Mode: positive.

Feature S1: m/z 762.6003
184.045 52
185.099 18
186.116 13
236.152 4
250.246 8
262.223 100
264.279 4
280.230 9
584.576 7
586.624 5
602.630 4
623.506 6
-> Best ion formula, uncertain: C42H85NO8P+. Some main peaks are unassigned, so the spectrum may be mixed. It comes off at 29.3 min.

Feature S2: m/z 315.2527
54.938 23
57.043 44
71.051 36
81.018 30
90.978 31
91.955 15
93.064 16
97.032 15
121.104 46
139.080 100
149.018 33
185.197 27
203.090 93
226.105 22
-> Ion formula C18H35O4+; adduct and structure open. This scan alone may not settle the call. Some main peaks are unassigned, so the spectrum may be mixed. It comes off at 29.3 min.

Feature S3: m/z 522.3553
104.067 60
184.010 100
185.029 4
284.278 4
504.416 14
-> Best ion formula, uncertain: C26H53NO7P+. This scan alone may not settle the call. Some main peaks are unassigned, so the spectrum may be mixed. It comes off at 29.3 min.

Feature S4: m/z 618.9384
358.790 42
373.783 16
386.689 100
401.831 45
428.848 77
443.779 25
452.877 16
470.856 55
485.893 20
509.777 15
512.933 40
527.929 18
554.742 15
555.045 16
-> Likely inorganic or metal-containing ion. It comes off at 29.3 min.

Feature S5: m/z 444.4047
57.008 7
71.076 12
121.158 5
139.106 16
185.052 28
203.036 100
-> Best ion formula, uncertain: C26H54NO4+. It comes off at 29.3 min.

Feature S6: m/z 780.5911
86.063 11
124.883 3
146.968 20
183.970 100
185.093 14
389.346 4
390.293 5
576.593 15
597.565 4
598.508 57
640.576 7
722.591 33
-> Best ion formula, uncertain: C45H83NO7P+. This scan alone may not settle the call. Some main peaks are unassigned, so the spectrum may be mixed. It comes off at 29.3 min.

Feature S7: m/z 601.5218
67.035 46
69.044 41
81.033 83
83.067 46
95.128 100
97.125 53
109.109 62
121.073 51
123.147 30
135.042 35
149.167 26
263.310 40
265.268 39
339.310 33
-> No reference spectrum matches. No confident formula. It comes off at 29.3 min.

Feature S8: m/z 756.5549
86.115 5
184.023 100 C7H6NO5+
185.050 28
186.071 12
363.314 9
364.326 9
392.302 4
393.239 3
570.665 9
-> Tentatively the lipid PC 34:3 (C42H78NO8P, [M+H]+). It comes off at 29.3 min.

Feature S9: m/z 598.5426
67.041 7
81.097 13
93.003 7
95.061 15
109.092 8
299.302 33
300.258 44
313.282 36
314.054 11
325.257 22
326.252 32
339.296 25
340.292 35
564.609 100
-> Best ion formula, uncertain: C36H72NO5+. This scan alone may not settle the call. Some main peaks are unassigned, so the spectrum may be mixed. It comes off at 29.3 min.

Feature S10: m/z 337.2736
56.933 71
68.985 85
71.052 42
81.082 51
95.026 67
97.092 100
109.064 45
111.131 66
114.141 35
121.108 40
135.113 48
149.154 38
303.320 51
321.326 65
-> Best ion formula, uncertain: C21H37O3+. Some main peaks are unassigned, so the spectrum may be mixed. It comes off at 29.3 min.

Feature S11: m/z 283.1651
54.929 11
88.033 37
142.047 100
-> Best ion formula, uncertain: C14H23N2O4+. This scan alone may not settle the call. Some main peaks are unassigned, so the spectrum may be mixed. It comes off at 29.3 min.

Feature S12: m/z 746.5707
86.030 3
184.060 100 C8H10NO4+
185.099 9
385.298 4
607.629 11
624.627 13
-> Best ion formula, uncertain: C41H81NO8P+. This scan alone may not settle the call. It comes off at 29.3 min.

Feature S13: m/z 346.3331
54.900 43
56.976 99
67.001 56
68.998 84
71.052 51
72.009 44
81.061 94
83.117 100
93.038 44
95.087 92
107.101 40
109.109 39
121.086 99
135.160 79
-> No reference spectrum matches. No confident formula. It comes off at 29.3 min.

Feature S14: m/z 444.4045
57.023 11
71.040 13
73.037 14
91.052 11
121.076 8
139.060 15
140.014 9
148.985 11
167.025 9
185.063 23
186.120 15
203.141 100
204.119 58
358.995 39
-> Ion formula C26H54NO4+; adduct and structure open. This scan alone may not settle the call. Some main peaks are unassigned, so the spectrum may be mixed. It comes off at 29.3 min.

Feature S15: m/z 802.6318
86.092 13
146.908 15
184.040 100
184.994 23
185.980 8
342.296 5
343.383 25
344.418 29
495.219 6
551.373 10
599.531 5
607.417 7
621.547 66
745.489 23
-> Best ion formula, uncertain: C45H89NO8P+. This scan alone may not settle the call. It comes off at 29.3 min.

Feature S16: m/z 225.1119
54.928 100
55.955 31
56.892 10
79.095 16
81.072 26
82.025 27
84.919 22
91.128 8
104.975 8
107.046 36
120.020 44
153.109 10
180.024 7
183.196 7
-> Ion formula C12H17O4+; adduct and structure open. This scan alone may not settle the call. Some main peaks are unassigned, so the spectrum may be mixed. It comes off at 29.3 min.

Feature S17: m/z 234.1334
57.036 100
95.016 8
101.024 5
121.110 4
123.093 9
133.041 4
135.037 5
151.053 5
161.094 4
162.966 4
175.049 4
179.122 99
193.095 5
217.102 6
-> Best ion formula, uncertain: C10H20NO5+. This scan alone may not settle the call. Some main peaks are unassigned, so the spectrum may be mixed. It comes off at 29.3 min.

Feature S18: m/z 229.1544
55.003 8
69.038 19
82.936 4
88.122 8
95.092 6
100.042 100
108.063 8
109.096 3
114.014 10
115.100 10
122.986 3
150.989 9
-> Best ion formula, uncertain: C11H21N2O3+. This scan alone may not settle the call. Some main peaks are unassigned, so the spectrum may be mixed. It comes off at 29.3 min.

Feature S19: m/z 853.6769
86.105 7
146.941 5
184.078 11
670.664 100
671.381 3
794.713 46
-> Ion formula C47H95N2NaO7P+; adduct and structure open. This scan alone may not settle the call. It comes off at 29.3 min.

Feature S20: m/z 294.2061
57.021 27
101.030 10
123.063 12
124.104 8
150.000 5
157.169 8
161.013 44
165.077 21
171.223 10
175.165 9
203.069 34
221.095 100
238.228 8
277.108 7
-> Best ion formula, uncertain: C17H28NO3+. Some main peaks are unassigned, so the spectrum may be mixed. It comes off at 29.3 min.

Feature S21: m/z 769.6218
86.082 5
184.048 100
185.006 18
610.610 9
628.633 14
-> Ion formula C44H86N2O6P+; adduct and structure open. This scan alone may not settle the call. It comes off at 29.3 min.

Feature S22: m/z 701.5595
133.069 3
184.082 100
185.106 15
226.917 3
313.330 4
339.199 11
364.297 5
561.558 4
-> Best ion formula, uncertain: C39H78N2O6P+. This scan alone may not settle the call. It comes off at 29.3 min.

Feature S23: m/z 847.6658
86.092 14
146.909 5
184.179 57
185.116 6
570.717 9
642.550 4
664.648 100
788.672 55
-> Ion formula C48H93N2NaO6P+; adduct and structure open. This ion alone may not settle the call. It comes off at 29.3 min.

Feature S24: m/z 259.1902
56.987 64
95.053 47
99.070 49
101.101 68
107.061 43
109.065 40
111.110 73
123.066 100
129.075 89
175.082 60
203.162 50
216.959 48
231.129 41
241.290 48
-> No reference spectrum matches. No confident formula. It comes off at 29.3 min.

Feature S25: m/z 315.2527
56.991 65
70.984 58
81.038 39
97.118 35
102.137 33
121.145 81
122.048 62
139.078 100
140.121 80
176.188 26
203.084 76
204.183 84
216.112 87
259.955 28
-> Ion formula C18H35O4+; adduct and structure open. This scan alone may not settle the call. Some main peaks are unassigned, so the spectrum may be mixed. It comes off at 29.3 min.

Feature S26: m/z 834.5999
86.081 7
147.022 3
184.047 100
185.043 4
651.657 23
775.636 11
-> Best ion formula, uncertain: C48H85NO8P+. Some main peaks are unassigned, so the spectrum may be mixed. It comes off at 29.4 min.

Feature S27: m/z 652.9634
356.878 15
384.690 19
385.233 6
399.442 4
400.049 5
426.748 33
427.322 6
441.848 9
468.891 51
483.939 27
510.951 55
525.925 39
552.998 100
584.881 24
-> Likely inorganic or metal-containing ion. It comes off at 29.4 min.

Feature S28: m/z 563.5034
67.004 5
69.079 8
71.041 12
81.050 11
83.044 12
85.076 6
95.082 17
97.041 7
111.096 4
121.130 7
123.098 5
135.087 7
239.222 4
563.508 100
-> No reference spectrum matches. No confident formula. It comes off at 29.4 min.

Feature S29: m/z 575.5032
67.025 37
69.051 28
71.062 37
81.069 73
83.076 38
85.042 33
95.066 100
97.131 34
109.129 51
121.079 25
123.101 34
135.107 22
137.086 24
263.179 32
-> Best ion formula, uncertain: C37H67O4+. It comes off at 29.4 min.

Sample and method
Organism or sample type: Homo sapiens
Acquired on: Orbitrap Eclipse
Preparation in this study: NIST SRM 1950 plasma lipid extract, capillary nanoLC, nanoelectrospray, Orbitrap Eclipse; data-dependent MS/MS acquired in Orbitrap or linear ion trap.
Method: MS/MS in quadrupole linear ion trap
Material: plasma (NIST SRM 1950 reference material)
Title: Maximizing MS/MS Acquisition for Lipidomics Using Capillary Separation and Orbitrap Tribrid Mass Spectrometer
